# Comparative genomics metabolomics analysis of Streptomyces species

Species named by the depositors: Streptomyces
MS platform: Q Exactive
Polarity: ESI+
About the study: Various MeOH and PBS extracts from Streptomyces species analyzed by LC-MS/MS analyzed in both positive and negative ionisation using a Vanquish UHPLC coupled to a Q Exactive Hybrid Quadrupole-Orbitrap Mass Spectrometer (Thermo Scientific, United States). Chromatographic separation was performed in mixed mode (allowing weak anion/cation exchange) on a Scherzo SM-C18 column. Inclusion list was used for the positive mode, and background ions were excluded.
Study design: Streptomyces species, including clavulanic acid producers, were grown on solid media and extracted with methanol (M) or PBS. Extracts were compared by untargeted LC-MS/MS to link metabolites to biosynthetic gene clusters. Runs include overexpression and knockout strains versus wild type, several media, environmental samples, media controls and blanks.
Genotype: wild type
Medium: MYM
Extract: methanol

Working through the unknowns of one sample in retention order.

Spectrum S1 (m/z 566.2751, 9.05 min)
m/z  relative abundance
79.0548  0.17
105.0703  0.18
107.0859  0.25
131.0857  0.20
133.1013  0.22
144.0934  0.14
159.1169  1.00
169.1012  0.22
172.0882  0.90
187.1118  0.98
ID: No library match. Formula candidates: C32H40NO8+ 0.77. Assuming C32H40NO8+: fragments: 187.1118 C13H15O+, 169.1012 C13H13+, 159.1169 C12H15+, 133.1013 C10H13+, 131.0857 C10H11+, 107.0859 C8H11+, 105.0703 C8H9+, 79.0548 C6H7+.

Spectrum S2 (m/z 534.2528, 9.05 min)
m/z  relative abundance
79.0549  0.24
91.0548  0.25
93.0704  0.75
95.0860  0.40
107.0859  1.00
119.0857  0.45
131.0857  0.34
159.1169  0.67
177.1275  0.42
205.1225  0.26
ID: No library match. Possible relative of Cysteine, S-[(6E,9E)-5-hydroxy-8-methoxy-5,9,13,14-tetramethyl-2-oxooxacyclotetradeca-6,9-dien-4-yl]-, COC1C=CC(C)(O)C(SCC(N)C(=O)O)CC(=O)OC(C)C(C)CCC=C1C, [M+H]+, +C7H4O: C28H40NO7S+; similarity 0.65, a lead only. Formula candidates: C28H40NO7S+ 0.12. Low-mass fragments fit 159.1169 C12H15+, 131.0857 C10H11+, 119.0857 C9H11+, 107.0859 C8H11+, 95.0860 C7H11+, 93.0704 C7H9+, 91.0548 C7H7+, 79.0549 C6H7+.

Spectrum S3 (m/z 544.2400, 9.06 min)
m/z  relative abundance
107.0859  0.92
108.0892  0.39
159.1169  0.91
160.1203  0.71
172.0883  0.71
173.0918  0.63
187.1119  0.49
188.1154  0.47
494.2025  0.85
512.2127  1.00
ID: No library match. Formula: undetermined. Low-mass fragments fit 173.0918 C7H13N2O3+, 159.1169 C12H15+, 107.0859 C8H11+.

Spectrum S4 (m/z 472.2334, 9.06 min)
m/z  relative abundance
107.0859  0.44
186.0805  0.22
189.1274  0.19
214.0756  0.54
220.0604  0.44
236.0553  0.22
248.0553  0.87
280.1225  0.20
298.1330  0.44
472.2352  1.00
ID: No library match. Formula: undetermined. Low-mass fragments fit 107.0859 C8H11+.

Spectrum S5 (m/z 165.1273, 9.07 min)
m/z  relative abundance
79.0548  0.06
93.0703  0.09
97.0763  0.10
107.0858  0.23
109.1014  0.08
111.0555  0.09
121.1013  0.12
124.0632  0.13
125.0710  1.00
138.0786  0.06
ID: Ion formula C11H17O+; adduct and structure open. Some main peaks are unassigned, so the spectrum may be mixed.

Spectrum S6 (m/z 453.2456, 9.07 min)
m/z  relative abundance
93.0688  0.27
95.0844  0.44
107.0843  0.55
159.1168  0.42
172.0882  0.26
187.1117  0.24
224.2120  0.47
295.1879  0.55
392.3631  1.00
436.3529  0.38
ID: Ion formula probably C20H33N6O6+. This scan alone may not settle the call.

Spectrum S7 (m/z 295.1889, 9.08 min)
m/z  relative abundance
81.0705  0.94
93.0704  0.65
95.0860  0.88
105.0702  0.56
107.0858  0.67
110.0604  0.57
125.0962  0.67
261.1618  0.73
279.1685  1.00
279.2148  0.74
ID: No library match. Formula: undetermined. Low-mass fragments fit 125.0962 C8H13O+, 107.0858 C8H11+, 105.0702 C8H9+, 95.0860 C7H11+, 93.0704 C7H9+, 81.0705 C6H9+.

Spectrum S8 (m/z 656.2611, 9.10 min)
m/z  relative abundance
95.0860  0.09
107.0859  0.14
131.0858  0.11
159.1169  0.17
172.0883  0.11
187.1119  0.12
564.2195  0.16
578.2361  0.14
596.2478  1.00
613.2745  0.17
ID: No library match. Formula: undetermined. Low-mass fragments fit 159.1169 C12H15+, 131.0858 C10H11+, 107.0859 C8H11+, 95.0860 C7H11+.

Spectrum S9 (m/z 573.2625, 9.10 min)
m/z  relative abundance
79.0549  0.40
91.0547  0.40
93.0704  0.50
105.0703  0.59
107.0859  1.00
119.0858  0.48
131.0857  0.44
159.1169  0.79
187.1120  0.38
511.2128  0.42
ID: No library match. Formula candidates: C30H41N2O7S+ 0.10. Low-mass fragments fit 159.1169 C12H15+, 131.0857 C10H11+, 119.0858 C9H11+, 107.0859 C8H11+, 105.0703 C8H9+, 93.0704 C7H9+, 91.0547 C7H7+, 79.0549 C6H7+.

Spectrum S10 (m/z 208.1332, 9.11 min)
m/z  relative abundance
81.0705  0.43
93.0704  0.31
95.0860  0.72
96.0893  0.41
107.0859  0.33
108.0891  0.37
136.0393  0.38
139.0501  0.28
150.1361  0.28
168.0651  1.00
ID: Ion formula probably C12H18NO2+. Some main peaks are unassigned, so the spectrum may be mixed.

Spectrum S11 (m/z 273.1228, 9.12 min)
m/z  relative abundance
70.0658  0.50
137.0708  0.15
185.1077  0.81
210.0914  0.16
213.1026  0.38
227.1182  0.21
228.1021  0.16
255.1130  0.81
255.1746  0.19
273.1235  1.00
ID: Ion formula probably C15H17N2O3+. This scan alone may not settle the call. Estimated probability 0.57.
Peak formulas, by exact mass: 70.0658 = C4H8N+; 137.0708 = C7H9N2O+; 185.1077 = C12H13N2+; 210.0914 = C14H12NO+; 213.1026 = C13H13N2O+; 227.1182 = C14H15N2O+; 228.1021 = C14H14NO2+; 255.1130 = C15H15N2O2+; 273.1235 = precursor

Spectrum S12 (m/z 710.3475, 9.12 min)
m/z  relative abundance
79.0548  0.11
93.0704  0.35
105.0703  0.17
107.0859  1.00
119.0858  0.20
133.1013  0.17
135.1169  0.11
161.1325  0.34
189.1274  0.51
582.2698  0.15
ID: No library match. Formula: undetermined. Low-mass fragments fit 161.1325 C12H17+, 135.1169 C10H15+, 133.1013 C10H13+, 119.0858 C9H11+, 107.0859 C8H11+, 105.0703 C8H9+, 93.0704 C7H9+, 79.0548 C6H7+.

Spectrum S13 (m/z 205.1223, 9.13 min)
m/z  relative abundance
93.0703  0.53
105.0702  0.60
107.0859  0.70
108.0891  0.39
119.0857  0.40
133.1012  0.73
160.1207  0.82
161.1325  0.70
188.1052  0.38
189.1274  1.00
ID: Ion formula C13H17O2+; adduct and structure open.

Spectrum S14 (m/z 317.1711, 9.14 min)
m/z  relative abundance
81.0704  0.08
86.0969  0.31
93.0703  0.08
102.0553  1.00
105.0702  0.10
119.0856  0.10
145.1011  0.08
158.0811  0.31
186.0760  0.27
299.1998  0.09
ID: Ion C14H25N2O6+, likely [M+H]+ of C14H24N2O6; structure open. This scan alone may not settle the call. Estimated probability 0.81.
Peak formulas, by exact mass: 81.0704 = C6H9+; 86.0969 = C5H12N+; 93.0703 = C7H9+; 102.0553 = C4H8NO2+; 105.0702 = C8H9+; 119.0856 = C9H11+; 145.1011 = C11H13+; 158.0811 = C7H12NO3+; 186.0760 = C8H12NO4+
Ranked candidates for C14H24N2O6 [M+H]+: CC(=O)NC(CC(C)C)C(=O)NC(CCCC(=O)O)C(=O)O (in silico) 7%; COC(=O)CCC(NC(=O)C(CC(C)C)NC(C)=O)C(=O)O 6%; none of these 87%

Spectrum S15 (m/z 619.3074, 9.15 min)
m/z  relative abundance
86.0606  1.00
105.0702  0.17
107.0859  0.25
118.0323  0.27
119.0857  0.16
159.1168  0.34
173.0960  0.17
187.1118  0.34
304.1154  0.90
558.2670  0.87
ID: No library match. Formula candidates: C28H47N2O13+ 0.22. Low-mass fragments fit 159.1168 C12H15+, 119.0857 C9H11+, 107.0859 C8H11+, 105.0702 C8H9+, 86.0606 C4H8NO+.

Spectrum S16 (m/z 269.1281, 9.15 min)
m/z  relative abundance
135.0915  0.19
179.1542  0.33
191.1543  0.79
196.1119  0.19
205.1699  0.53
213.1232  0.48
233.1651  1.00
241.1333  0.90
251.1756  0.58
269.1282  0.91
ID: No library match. Formula: undetermined. Neutral losses: CO to 241.1333. Low-mass fragments fit 135.0915 C8H11N2+.

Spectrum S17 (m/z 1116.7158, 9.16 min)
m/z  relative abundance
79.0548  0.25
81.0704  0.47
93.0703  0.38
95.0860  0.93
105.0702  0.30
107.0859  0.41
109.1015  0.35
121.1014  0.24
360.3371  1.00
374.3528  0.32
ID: [M+H]+ of C57H101N3O18; a weak lead is CC(=CCCCCCNC(=N)N)CC(C)C1OC(=O)C(C)C(O)C=CC(C)C(O)CC(O)C(C)C(O)CCC(C)C(O)CC2(O)OC(CC(OC(=O)CC(=O)O)CC(O)CC(O)C(C)C(O)C(C)=CCCC1C)CC(O)C2O or something close to it. Class: Macrolides and analogues. Estimated probability 0.52.
Peak formulas, by exact mass: 79.0548 = C6H7+; 81.0704 = C6H9+; 93.0703 = C7H9+; 95.0860 = C7H11+; 105.0702 = C8H9+; 107.0859 = C8H11+; 109.1015 = C8H13+; 121.1014 = C9H13+; 360.3371 = C23H42N3+; 374.3528 = C24H44N3+
Ranked candidates for C57H101N3O18 [M+H]+: CC(=CCCCCCNC(=N)N)CC(C)C1OC(=O)C(C)C(O)C=CC(C)C(O)CC(O)C(C)C(O)CCC(C)C(O)CC2(O)OC(CC(OC(=O)CC(=O)O)CC(O)CC(O)C(C)C(O)C(C)=CCCC1C)CC(O)C2O 7%; Guanidylfungin B, CC(=CCCCCCNC(=N)N)CC(C)C1OC(=O)C(C)C(OC(=O)CC(=O)O)C=CC(C)C(O)CC(O)C(C)C(O)CCC(C)C(O)CC2(O)OC(CC(O)CC(O)CC(O)C(C)C(O)C(C)=CCCC1C)CC(O)C2O 5%; none of these 88%

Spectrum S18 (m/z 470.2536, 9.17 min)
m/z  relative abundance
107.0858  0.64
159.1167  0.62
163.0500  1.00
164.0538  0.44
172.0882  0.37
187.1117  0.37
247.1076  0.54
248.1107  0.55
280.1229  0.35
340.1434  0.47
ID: Ion formula C27H36NO6+; adduct and structure open. This scan alone may not settle the call.

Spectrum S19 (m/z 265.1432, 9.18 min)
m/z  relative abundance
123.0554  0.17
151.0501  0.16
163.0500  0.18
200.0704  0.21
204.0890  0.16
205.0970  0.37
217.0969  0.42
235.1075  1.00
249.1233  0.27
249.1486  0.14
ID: Ion formula C15H21O4+; adduct and structure open. This scan alone may not settle the call. Some main peaks are unassigned, so the spectrum may be mixed.

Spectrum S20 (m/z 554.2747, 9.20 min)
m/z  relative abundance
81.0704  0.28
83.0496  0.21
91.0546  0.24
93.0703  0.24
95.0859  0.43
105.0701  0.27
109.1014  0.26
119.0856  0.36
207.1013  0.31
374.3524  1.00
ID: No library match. Formula: undetermined. Low-mass fragments fit 119.0856 C9H11+, 109.1014 C8H13+, 105.0701 C8H9+, 95.0859 C7H11+, 93.0703 C7H9+, 91.0546 C7H7+, 83.0496 C5H7O+, 81.0704 C6H9+.

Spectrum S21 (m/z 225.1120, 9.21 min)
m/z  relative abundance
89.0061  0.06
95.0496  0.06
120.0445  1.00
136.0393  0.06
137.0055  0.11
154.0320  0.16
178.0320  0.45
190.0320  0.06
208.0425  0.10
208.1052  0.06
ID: Ion formula C12H17O4+; adduct and structure open. This scan alone may not settle the call. Some main peaks are unassigned, so the spectrum may be mixed.

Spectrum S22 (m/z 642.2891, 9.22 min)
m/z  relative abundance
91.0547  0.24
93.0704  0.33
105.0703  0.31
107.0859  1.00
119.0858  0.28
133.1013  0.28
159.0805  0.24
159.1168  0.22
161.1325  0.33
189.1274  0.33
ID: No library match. Formula: undetermined. Low-mass fragments fit 161.1325 C12H17+, 159.1168 C12H15+, 133.1013 C10H13+, 119.0858 C9H11+, 107.0859 C8H11+, 105.0703 C8H9+, 93.0704 C7H9+, 91.0547 C7H7+.

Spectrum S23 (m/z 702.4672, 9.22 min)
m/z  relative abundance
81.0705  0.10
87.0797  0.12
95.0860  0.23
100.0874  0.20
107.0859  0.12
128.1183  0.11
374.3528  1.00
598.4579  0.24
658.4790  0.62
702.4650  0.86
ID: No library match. Formula: undetermined. Neutral losses: CO2 to 658.4790. Low-mass fragments fit 128.1183 C6H14N3+, 107.0859 C8H11+, 100.0874 C4H10N3+, 95.0860 C7H11+, 81.0705 C6H9+.

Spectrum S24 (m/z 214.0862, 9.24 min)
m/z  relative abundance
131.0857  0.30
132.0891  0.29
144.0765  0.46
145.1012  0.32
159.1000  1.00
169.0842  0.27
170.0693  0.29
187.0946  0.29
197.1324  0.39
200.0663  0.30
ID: Ion formula probably C13H12NO2+. This ion alone may not settle the call. Some main peaks are unassigned, so the spectrum may be mixed.

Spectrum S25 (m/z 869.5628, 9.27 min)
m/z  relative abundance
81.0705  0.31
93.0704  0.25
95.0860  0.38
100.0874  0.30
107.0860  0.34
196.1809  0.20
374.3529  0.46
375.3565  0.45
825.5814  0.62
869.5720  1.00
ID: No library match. Formula: undetermined. Low-mass fragments fit 107.0860 C8H11+, 100.0874 C4H10N3+, 95.0860 C7H11+, 93.0704 C7H9+, 81.0705 C6H9+.

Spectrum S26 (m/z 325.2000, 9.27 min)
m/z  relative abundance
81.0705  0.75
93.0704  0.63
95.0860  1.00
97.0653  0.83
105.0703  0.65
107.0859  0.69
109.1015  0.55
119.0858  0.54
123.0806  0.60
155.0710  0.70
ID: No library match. Formula: undetermined. Low-mass fragments fit 155.0710 C8H11O3+, 123.0806 C8H11O+, 119.0858 C9H11+, 109.1015 C8H13+, 107.0859 C8H11+, 105.0703 C8H9+, 97.0653 C6H9O+, 95.0860 C7H11+, 93.0704 C7H9+, 81.0705 C6H9+.

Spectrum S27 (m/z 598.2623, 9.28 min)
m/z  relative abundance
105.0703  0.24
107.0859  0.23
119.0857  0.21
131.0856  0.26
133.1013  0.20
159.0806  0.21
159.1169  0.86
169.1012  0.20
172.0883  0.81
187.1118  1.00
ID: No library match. Formula candidates: C30H41NNaO10+ 0.31. Low-mass fragments fit 169.1012 C13H13+, 159.1169 C12H15+, 133.1013 C10H13+, 131.0856 C10H11+, 119.0857 C9H11+, 107.0859 C8H11+, 105.0703 C8H9+.

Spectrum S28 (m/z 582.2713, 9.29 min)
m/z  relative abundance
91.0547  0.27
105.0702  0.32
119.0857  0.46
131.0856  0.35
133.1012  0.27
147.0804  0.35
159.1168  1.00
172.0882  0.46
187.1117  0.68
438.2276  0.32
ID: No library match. Formula candidates: C32H40NO9+ 0.14. Low-mass fragments fit 159.1168 C12H15+, 147.0804 C10H11O+, 133.1012 C10H13+, 131.0856 C10H11+, 119.0857 C9H11+, 105.0702 C8H9+, 91.0547 C7H7+.

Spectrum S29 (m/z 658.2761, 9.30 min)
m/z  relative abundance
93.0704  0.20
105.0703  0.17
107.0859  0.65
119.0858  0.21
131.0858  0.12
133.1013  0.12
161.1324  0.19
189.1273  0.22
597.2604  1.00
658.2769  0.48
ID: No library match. Formula candidates: C23H48NO20+ 0.31. Low-mass fragments fit 161.1324 C12H17+, 133.1013 C10H13+, 131.0858 C10H11+, 119.0858 C9H11+, 107.0859 C8H11+, 105.0703 C8H9+, 93.0704 C7H9+.

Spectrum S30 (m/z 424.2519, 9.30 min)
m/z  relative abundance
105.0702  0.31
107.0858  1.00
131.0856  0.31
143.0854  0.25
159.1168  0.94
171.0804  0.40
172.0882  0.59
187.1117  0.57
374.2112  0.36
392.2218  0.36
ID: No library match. Formula candidates: C23H38NO4S+ 0.56. The first would be C23H37NO4S as [M+H]+. Assuming C23H38NO4S+: fragments: 187.1117 C13H15O+, 171.0804 C12H11O+, 159.1168 C12H15+, 143.0854 C11H11+, 131.0856 C10H11+, 107.0858 C8H11+, 105.0702 C8H9+.

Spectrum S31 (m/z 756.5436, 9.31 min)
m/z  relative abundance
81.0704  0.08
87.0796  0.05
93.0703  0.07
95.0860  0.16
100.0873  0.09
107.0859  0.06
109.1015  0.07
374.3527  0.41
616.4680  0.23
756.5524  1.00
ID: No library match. Formula: undetermined. Low-mass fragments fit 109.1015 C8H13+, 107.0859 C8H11+, 100.0873 C4H10N3+, 95.0860 C7H11+, 93.0703 C7H9+, 81.0704 C6H9+.

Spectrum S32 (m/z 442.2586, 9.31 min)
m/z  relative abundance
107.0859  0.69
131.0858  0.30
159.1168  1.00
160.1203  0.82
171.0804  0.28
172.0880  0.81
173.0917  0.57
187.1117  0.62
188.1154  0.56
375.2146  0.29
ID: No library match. Formula: undetermined. Low-mass fragments fit 159.1168 C12H15+, 131.0858 C10H11+, 107.0859 C8H11+.

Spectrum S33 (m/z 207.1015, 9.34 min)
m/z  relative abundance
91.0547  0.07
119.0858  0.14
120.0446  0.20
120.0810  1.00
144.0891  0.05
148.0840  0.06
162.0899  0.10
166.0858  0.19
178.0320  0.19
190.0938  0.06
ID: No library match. Formula: undetermined. Low-mass fragments fit 119.0858 C9H11+, 91.0547 C7H7+.

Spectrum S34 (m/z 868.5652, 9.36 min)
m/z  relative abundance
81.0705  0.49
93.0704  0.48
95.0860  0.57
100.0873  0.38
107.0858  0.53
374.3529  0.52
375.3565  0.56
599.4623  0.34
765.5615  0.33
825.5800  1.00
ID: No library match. Formula: undetermined. Low-mass fragments fit 107.0858 C8H11+, 100.0873 C4H10N3+, 95.0860 C7H11+, 93.0704 C7H9+, 81.0705 C6H9+.
